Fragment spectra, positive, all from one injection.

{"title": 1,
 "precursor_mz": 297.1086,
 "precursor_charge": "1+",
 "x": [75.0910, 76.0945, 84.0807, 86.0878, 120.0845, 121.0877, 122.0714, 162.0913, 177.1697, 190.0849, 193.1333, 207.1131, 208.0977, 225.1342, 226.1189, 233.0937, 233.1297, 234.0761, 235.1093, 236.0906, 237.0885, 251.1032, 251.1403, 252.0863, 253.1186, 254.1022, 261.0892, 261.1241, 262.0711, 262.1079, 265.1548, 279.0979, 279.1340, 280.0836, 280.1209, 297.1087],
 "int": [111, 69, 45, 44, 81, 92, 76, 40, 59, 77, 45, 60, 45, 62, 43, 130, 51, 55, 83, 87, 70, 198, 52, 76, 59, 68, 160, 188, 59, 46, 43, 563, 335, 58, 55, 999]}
Ion formula probably C13H17N2O6+. This spectrum alone may not be enough to confirm it. Elutes at 1.3 min.

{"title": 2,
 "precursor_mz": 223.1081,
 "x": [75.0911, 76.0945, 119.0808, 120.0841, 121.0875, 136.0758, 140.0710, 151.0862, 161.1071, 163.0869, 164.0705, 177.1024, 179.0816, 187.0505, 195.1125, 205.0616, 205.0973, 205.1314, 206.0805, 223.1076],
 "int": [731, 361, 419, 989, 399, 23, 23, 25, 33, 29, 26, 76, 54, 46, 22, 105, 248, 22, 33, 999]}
Ion formula probably C11H15N2O3+. Elutes at 1.3 min.

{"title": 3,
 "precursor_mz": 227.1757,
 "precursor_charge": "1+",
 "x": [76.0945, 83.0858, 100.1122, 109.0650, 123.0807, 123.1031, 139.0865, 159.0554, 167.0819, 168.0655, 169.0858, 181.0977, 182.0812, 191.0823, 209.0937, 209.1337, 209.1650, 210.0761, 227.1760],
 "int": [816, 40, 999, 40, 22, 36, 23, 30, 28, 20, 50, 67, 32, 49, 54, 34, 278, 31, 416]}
C12H23N2O2+; most likely C12H22N2O2 as [M+H]+. No structure assigned. Confidence 0.77. Elutes at 1.3 min.
Assigned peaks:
- m/z 100.1122 C6H14N+ (C6H9NO2 lost)
- m/z 109.0650 C7H9O+ (C5H14N2O lost)
- m/z 209.1650 C12H21N2O+ (H2O lost)
- m/z 227.1760 precursor

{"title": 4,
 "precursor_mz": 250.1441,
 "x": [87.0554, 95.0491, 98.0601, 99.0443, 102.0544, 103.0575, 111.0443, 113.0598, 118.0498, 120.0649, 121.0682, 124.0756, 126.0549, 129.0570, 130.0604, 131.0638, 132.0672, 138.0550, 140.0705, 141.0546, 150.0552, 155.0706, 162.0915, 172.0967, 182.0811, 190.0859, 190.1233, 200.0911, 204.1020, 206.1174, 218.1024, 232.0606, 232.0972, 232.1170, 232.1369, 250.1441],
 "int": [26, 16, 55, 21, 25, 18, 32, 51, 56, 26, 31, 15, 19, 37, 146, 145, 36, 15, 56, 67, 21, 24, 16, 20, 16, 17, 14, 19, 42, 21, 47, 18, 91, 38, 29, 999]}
Ion formula probably C14H20NO3+. Confidence 0.70. Elutes at 1.3 min.
Assigned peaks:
- m/z 95.0491 C6H7O+ (C8H13NO2 lost)
- m/z 98.0601 C5H8NO+ (C9H12O2 lost)
- m/z 99.0443 C5H7O2+ (C9H13NO lost)
- m/z 102.0544 C4H8NO2+ (C10H12O lost)
- m/z 111.0443 C6H7O2+ (C8H13NO lost)
- m/z 113.0598 C6H9O2+ (C8H11NO lost)
- m/z 118.0498 C4H8NO3+ (C10H12 lost)
- m/z 120.0649 C4H10NO3+ (C10H10 lost)
- m/z 124.0756 C7H10NO+ (C7H10O2 lost)
- m/z 126.0549 C6H8NO2+ (C8H12O lost)
- m/z 129.0570 C9H7N+•
- m/z 138.0550 C7H8NO2+ (C7H12O lost)
- m/z 140.0705 C7H10NO2+ (C7H10O lost)
- m/z 141.0546 C7H9O3+ (C7H11N lost)
- m/z 150.0552 C8H8NO2+ (C6H12O lost)
- m/z 155.0706 C8H11O3+ (C6H9N lost)
- m/z 162.0915 C10H12NO+ (C4H8O2 lost)
- m/z 172.0967 C8H14NO3+ (C6H6 lost)
- m/z 182.0811 C9H12NO3+ (C5H8 lost)
- m/z 190.0859 C11H12NO2+ (C3H8O lost)
- m/z 190.1233 C12H16NO+ (C2H4O2 lost)
- m/z 204.1020 C12H14NO2+ (C2H6O lost)
- m/z 206.1174 C12H16NO2+ (C2H4O lost)
- m/z 250.1441 precursor

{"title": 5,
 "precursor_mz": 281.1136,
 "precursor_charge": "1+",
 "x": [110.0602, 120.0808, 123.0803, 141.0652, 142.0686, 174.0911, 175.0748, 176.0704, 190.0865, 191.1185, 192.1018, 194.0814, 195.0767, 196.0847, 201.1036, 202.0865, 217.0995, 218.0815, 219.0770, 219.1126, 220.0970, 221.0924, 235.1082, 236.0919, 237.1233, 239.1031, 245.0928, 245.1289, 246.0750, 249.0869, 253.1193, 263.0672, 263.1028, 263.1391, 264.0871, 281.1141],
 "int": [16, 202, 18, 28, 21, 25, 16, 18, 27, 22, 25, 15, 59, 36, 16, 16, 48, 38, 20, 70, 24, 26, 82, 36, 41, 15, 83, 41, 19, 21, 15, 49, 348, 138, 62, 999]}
C13H17N2O5+; most likely C13H16N2O5 as [M+H]+. No structure assigned. Confidence 0.86. Elutes at 1.4 min.
Assigned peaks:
- m/z 110.0602 C6H8NO+ (C7H9NO4 lost)
- m/z 120.0808 C8H10N+ (C5H7NO5 lost)
- m/z 141.0652 C6H9N2O2+ (C7H8O3 lost)
- m/z 174.0911 C11H12NO+ (C2H5NO4 lost)
- m/z 175.0748 C11H11O2+ (C2H6N2O3 lost)
- m/z 176.0704 C10H10NO2+ (C3H7NO3 lost)
- m/z 190.0865 C11H12NO2+ (C2H5NO3 lost)
- m/z 191.1185 C11H15N2O+ (C2H2O4 lost)
- m/z 192.1018 C11H14NO2+ (C2H3NO3 lost)
- m/z 194.0814 C10H12NO3+ (C3H5NO2 lost)
- m/z 195.0767 C9H11N2O3+ (C4H6O2 lost)
- m/z 196.0847 C9H12N2O3+•
- m/z 202.0865 C12H12NO2+ (CH5NO3 lost)
- m/z 218.0815 C12H12NO3+ (CH5NO2 lost)
- m/z 219.0770 C11H11N2O3+ (C2H6O2 lost)
- m/z 219.1126 C12H15N2O2+ (CH2O3 lost)
- m/z 220.0970 C12H14NO3+ (CH3NO2 lost)
- m/z 221.0924 C11H13N2O3+ (C2H4O2 lost)
- m/z 235.1082 C12H15N2O3+ (CH2O2 lost)
- m/z 236.0919 C12H14NO4+ (CH3NO lost)
- m/z 237.1233 C12H17N2O3+ (CO2 lost)
- m/z 239.1031 C11H15N2O4+ (C2H2O lost)
- m/z 245.0928 C13H13N2O3+ (2 H2O lost)
- m/z 249.0869 C12H13N2O4+ (CH4O lost)
- m/z 253.1193 C12H17N2O4+ (CO lost)
- m/z 263.1028 C13H15N2O4+ (H2O lost)
- m/z 264.0871 C13H14NO5+ (NH3 lost)
- m/z 281.1141 precursor

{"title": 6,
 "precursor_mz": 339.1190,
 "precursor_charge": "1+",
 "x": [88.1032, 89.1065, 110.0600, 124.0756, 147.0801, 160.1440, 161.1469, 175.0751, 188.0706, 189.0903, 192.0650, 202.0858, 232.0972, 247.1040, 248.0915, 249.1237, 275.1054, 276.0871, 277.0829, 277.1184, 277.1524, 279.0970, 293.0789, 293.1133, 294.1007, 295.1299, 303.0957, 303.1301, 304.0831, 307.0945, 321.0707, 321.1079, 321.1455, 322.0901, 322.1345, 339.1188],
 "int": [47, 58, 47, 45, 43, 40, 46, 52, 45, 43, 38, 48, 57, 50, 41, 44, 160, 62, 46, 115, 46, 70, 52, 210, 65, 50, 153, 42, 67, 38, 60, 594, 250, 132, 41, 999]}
C15H19N2O7+; most likely C15H18N2O7 as [M+H]+. No structure assigned. Confidence 0.86. Elutes at 1.4 min.
Assigned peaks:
- m/z 89.1065 C4H13N2+
- m/z 110.0600 C6H8NO+
- m/z 124.0756 C7H10NO+
- m/z 147.0801 C10H11O+ (C5H8N2O6 lost)
- m/z 175.0751 C11H11O2+ (C4H8N2O5 lost)
- m/z 188.0706 C11H10NO2+ (C4H9NO5 lost)
- m/z 189.0903 C12H13O2+ (C3H6N2O5 lost)
- m/z 192.0650 C10H10NO3+ (C5H9NO4 lost)
- m/z 202.0858 C12H12NO2+ (C3H7NO5 lost)
- m/z 232.0972 C13H14NO3+ (C2H5NO4 lost)
- m/z 248.0915 C13H14NO4+ (C2H5NO3 lost)
- m/z 249.1237 C13H17N2O3+ (C2H2O4 lost)
- m/z 276.0871 C14H14NO5+ (CH5NO2 lost)
- m/z 277.0829 C13H13N2O5+ (C2H6O2 lost)
- m/z 277.1184 C14H17N2O4+ (CH2O3 lost)
- m/z 279.0970 C13H15N2O5+ (C2H4O2 lost)
- m/z 293.1133 C14H17N2O5+ (CH2O2 lost)
- m/z 295.1299 C14H19N2O5+ (CO2 lost)
- m/z 321.1079 C15H17N2O6+ (H2O lost)
- m/z 339.1188 precursor

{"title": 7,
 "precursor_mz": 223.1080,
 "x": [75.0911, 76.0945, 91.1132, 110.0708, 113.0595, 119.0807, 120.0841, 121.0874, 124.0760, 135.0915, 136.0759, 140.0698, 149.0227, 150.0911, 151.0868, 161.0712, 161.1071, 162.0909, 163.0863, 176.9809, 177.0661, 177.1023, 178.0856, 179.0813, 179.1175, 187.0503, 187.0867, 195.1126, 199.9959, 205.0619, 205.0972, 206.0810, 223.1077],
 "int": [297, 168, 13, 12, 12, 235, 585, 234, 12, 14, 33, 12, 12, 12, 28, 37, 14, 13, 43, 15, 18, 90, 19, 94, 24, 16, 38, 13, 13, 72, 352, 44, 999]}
C11H15N2O3+; most likely C11H14N2O3 as [M+H]+. No structure assigned. Confidence 0.85. Elutes at 1.4 min.
Assigned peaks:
- m/z 75.0911 C3H11N2+ (C8H4O3 lost)
- m/z 119.0807 C4H11N2O2+ (C7H4O lost)
- m/z 136.0759 C8H10NO+ (C3H5NO2 lost)
- m/z 151.0868 C8H11N2O+ (C3H4O2 lost)
- m/z 161.0712 C9H9N2O+ (C2H6O2 lost)
- m/z 163.0863 C9H11N2O+ (C2H4O2 lost)
- m/z 177.1023 C10H13N2O+ (CH2O2 lost)
- m/z 179.0813 C9H11N2O2+ (C2H4O lost)
- m/z 179.1175 C10H15N2O+ (CO2 lost)
- m/z 187.0867 C11H11N2O+ (2 H2O lost)
- m/z 205.0972 C11H13N2O2+ (H2O lost)
- m/z 206.0810 C11H12NO3+ (NH3 lost)
- m/z 223.1077 precursor

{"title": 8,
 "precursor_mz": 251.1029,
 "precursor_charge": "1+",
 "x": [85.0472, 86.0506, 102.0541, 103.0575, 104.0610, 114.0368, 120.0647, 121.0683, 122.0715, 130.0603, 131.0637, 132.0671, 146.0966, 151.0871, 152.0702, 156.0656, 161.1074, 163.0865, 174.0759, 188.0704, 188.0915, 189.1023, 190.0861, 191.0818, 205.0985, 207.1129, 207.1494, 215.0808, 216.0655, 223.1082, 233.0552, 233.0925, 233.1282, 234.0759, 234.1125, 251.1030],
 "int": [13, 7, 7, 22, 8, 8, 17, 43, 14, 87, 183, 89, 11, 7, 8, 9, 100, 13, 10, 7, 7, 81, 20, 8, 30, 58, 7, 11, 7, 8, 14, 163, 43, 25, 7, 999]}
Composition C12H15N2O4+; not identified further. This scan alone may not settle the call. Elutes at 1.4 min.

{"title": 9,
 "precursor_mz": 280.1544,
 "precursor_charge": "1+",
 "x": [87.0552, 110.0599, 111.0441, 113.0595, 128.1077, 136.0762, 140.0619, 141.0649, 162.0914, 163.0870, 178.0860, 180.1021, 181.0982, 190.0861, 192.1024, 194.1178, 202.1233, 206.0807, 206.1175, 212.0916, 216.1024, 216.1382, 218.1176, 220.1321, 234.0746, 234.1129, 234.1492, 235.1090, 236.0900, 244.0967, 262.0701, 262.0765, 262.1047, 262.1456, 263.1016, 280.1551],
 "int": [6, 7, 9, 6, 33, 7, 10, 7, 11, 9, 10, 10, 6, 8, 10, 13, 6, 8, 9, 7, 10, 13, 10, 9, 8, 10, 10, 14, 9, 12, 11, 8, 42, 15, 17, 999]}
Composition C15H22NO4+; not identified further. Confidence 0.95. Elutes at 1.4 min.
Assigned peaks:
- m/z 110.0599 C6H8NO+ (C9H14O3 lost)
- m/z 111.0441 C6H7O2+ (C9H15NO2 lost)
- m/z 113.0595 C6H9O2+ (C9H13NO2 lost)
- m/z 128.1077 C7H14NO+ (C8H8O3 lost)
- m/z 136.0762 C8H10NO+ (C7H12O3 lost)
- m/z 140.0619 C11H8+•
- m/z 162.0914 C10H12NO+ (C5H10O3 lost)
- m/z 178.0860 C10H12NO2+ (C5H10O2 lost)
- m/z 180.1021 C10H14NO2+ (C5H8O2 lost)
- m/z 190.0861 C11H12NO2+ (C4H10O2 lost)
- m/z 192.1024 C11H14NO2+ (C4H8O2 lost)
- m/z 194.1178 C11H16NO2+ (C4H6O2 lost)
- m/z 202.1233 C13H16NO+ (C2H6O3 lost)
- m/z 206.0807 C11H12NO3+ (C4H10O lost)
- m/z 206.1175 C12H16NO2+ (C3H6O2 lost)
- m/z 212.0916 C10H14NO4+ (C5H8 lost)
- m/z 216.1024 C13H14NO2+ (C2H8O2 lost)
- m/z 216.1382 C14H18NO+ (CH2O2 + H2O lost)
- m/z 218.1176 C13H16NO2+ (C2H6O2 lost)
- m/z 234.1129 C13H16NO3+ (C2H6O lost)
- m/z 234.1492 C14H20NO2+ (CH2O2 lost)
- m/z 280.1551 precursor

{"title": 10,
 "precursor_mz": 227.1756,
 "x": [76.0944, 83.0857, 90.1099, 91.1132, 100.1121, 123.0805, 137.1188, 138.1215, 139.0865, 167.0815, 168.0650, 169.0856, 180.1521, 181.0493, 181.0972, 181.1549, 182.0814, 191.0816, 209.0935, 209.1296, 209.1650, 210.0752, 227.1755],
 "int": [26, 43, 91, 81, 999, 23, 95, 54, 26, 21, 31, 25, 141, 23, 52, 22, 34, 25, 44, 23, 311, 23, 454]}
C12H23N2O2+; most likely C12H22N2O2 as [M+H]+. No structure assigned. Confidence 0.79. Elutes at 1.5 min.
Assigned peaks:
- m/z 83.0857 C6H11+ (C6H12N2O2 lost)
- m/z 100.1121 C6H14N+ (C6H9NO2 lost)
- m/z 209.1650 C12H21N2O+ (H2O lost)
- m/z 227.1755 precursor

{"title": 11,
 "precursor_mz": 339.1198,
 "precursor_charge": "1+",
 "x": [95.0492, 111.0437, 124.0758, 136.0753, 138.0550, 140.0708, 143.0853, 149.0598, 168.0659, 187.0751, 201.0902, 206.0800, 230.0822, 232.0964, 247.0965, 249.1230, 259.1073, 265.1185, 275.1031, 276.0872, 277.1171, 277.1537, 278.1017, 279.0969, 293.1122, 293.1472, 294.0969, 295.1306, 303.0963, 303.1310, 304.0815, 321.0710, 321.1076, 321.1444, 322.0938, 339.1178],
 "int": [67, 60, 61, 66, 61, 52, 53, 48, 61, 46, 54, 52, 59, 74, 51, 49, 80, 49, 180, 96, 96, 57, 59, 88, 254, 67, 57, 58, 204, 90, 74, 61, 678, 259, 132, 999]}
C15H19N2O7+; most likely C15H18N2O7 as [M+H]+. No structure assigned. Confidence 0.85. Elutes at 1.6 min.
Assigned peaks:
- m/z 95.0492 C6H7O+
- m/z 111.0437 C6H7O2+
- m/z 124.0758 C7H10NO+
- m/z 136.0753 C8H10NO+
- m/z 138.0550 C7H8NO2+
- m/z 140.0708 C7H10NO2+ (C8H9NO5 lost)
- m/z 143.0853 C11H11+ (C4H8N2O7 lost)
- m/z 149.0598 C9H9O2+ (C6H10N2O5 lost)
- m/z 168.0659 C8H10NO3+ (C7H9NO4 lost)
- m/z 187.0751 C12H11O2+ (C3H8N2O5 lost)
- m/z 201.0902 C13H13O2+ (C2H6N2O5 lost)
- m/z 230.0822 C13H12NO3+ (C2H7NO4 lost)
- m/z 232.0964 C13H14NO3+ (C2H5NO4 lost)
- m/z 247.0965 C14H15O4+ (CH4N2O3 lost)
- m/z 249.1230 C13H17N2O3+ (C2H2O4 lost)
- m/z 259.1073 C14H15N2O3+ (CH4O4 lost)
- m/z 265.1185 C13H17N2O4+ (C2H2O3 lost)
- m/z 275.1031 C14H15N2O4+ (CH2O2 + H2O lost)
- m/z 276.0872 C14H14NO5+ (CH5NO2 lost)
- m/z 278.1017 C14H16NO5+ (CH3NO2 lost)
- m/z 279.0969 C13H15N2O5+ (C2H4O2 lost)
- m/z 294.0969 C14H16NO6+ (CH3NO lost)
- m/z 304.0815 C15H14NO6+ (H2O + NH3 lost)
- m/z 321.1076 C15H17N2O6+ (H2O lost)
- m/z 339.1178 precursor

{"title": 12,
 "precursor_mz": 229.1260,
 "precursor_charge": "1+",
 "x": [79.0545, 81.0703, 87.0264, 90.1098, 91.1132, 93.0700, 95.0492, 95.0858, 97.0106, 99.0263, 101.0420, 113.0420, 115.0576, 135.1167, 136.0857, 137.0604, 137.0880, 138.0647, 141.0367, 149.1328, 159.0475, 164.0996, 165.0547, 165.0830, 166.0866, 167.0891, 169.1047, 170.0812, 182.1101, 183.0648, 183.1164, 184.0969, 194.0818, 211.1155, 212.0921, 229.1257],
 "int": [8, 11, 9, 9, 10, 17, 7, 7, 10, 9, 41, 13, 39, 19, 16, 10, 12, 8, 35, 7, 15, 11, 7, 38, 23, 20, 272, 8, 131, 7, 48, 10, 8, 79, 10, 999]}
Ion formula probably C12H21O2S+. Confidence 0.82. Elutes at 1.6 min.
Assigned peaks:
- m/z 93.0700 C7H9+ (C5H12O2S lost)
- m/z 101.0420 C5H9S+ (C7H12O2 lost)
- m/z 113.0420 C6H9S+ (C6H12O2 lost)
- m/z 115.0576 C6H11S+ (C6H10O2 lost)
- m/z 135.1167 C10H15+ (C2H6O2S lost)
- m/z 141.0367 C7H9OS+ (C5H12O lost)
- m/z 159.0475 C7H11O2S+ (C5H10 lost)
- m/z 167.0891 C10H15S+ (C2H6O2 lost)
- m/z 169.1047 C10H17S+ (C2H4O2 lost)
- m/z 211.1155 C12H19OS+ (H2O lost)
- m/z 229.1257 precursor

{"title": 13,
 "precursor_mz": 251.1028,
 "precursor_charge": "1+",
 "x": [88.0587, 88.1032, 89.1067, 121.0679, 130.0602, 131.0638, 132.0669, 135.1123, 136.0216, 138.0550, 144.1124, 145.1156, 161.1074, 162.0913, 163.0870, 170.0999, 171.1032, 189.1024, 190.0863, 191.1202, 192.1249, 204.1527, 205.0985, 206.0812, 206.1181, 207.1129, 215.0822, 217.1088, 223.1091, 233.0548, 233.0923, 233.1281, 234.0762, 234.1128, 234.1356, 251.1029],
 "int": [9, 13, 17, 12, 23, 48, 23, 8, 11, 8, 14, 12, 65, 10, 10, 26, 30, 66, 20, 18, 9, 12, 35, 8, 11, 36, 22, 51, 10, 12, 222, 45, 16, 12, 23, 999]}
Composition C12H15N2O4+; not identified further. This scan alone may not settle the call. Confidence 0.97. Elutes at 1.6 min.
Assigned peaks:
- m/z 161.1074 C10H13N2+ (C2H2O4 lost)
- m/z 162.0913 C10H12NO+ (C2H3NO3 lost)
- m/z 163.0870 C9H11N2O+ (C3H4O3 lost)
- m/z 189.1024 C11H13N2O+ (CH2O3 lost)
- m/z 190.0863 C11H12NO2+ (CH3NO2 lost)
- m/z 207.1129 C11H15N2O2+ (CO2 lost)
- m/z 215.0822 C12H11N2O2+ (2 H2O lost)
- m/z 233.0923 C12H13N2O3+ (H2O lost)
- m/z 234.0762 C12H12NO4+ (NH3 lost)
- m/z 251.1029 precursor

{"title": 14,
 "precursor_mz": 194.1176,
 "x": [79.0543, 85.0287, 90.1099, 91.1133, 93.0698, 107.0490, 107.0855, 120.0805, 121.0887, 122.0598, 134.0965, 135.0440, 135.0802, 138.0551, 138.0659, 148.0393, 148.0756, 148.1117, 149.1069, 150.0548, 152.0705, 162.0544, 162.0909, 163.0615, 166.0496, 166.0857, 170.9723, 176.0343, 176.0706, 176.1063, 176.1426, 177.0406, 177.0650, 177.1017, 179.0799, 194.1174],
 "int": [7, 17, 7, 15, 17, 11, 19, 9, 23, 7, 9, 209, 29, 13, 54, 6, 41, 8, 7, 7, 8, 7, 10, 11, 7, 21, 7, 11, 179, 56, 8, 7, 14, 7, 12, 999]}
C11H16NO2+; most likely C11H15NO2 as [M+H]+. No structure assigned. Confidence 0.82. Elutes at 1.6 min.
Assigned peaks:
- m/z 85.0287 C4H5O2+ (C7H11N lost)
- m/z 93.0698 C7H9+ (C4H7NO2 lost)
- m/z 107.0490 C7H7O+ (C4H9NO lost)
- m/z 107.0855 C8H11+ (C3H5NO2 lost)
- m/z 120.0805 C8H10N+ (C3H6O2 lost)
- m/z 121.0887 C8H11N+•
- m/z 134.0965 C9H12N+ (C2H4O2 lost)
- m/z 135.0440 C8H7O2+ (C3H9N lost)
- m/z 135.0802 C9H11O+ (C2H5NO lost)
- m/z 138.0551 C7H8NO2+ (C4H8 lost)
- m/z 148.0756 C9H10NO+ (C2H6O lost)
- m/z 162.0909 C10H12NO+ (CH4O lost)
- m/z 166.0857 C9H12NO2+ (C2H4 lost)
- m/z 176.1063 C11H14NO+ (H2O lost)
- m/z 194.1174 precursor
Candidates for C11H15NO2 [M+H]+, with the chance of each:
- 1,3-Benzodioxolylbutanamine, CCC(N)Cc1ccc2c(c1)OCO2 0.08
- CNC(C)Cc1cccc(C(=O)O)c1 (in silico) 0.05
- other 0.87

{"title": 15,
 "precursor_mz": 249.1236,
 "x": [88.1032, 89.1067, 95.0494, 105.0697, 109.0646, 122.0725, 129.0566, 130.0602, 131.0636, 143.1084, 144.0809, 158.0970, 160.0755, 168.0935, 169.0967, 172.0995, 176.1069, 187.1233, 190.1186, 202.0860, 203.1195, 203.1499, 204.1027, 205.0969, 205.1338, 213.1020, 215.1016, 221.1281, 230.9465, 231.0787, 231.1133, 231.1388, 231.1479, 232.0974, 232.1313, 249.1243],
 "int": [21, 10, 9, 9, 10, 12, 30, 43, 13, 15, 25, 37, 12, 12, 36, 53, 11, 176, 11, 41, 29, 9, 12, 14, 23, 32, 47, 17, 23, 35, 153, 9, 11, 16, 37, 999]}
C13H17N2O3+; most likely C13H16N2O3 as [M+H]+. No structure assigned. Confidence 0.87. Elutes at 1.6 min.
Assigned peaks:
- m/z 95.0494 C6H7O+ (C7H10N2O2 lost)
- m/z 105.0697 C8H9+ (C5H8N2O3 lost)
- m/z 109.0646 C7H9O+ (C6H8N2O2 lost)
- m/z 129.0566 C9H7N+•
- m/z 144.0809 C10H10N+ (C3H7NO3 lost)
- m/z 158.0970 C11H12N+ (C2H5NO3 lost)
- m/z 160.0755 C10H10NO+ (C3H7NO2 lost)
- m/z 169.0967 C8H13N2O2+ (C5H4O lost)
- m/z 172.0995 C11H12N2+•
- m/z 176.1069 C11H14NO+ (C2H3NO2 lost)
- m/z 187.1233 C12H15N2+ (CH2O3 lost)
- m/z 202.0860 C12H12NO2+ (CH5NO lost)
- m/z 204.1027 C12H14NO2+ (CH3NO lost)
- m/z 205.0969 C11H13N2O2+ (C2H4O lost)
- m/z 205.1338 C12H17N2O+ (CO2 lost)
- m/z 213.1020 C13H13N2O+ (2 H2O lost)
- m/z 221.1281 C12H17N2O2+ (CO lost)
- m/z 231.1133 C13H15N2O2+ (H2O lost)
- m/z 232.0974 C13H14NO3+ (NH3 lost)
- m/z 249.1243 precursor

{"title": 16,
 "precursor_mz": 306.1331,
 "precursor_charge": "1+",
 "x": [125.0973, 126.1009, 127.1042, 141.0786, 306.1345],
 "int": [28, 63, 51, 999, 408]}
Candidate ion formulas, none certain: C16H20NO5+ (score 0.16, explains 40%). Elutes at 1.7 min.

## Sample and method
Source given for the study: environmental samples
Acquired on: Q Exactive
Preparation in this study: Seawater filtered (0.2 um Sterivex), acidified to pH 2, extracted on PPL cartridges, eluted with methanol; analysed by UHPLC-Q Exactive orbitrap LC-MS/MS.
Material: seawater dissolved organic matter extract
Setting: dark incubation experiment
Time: initial
Extract: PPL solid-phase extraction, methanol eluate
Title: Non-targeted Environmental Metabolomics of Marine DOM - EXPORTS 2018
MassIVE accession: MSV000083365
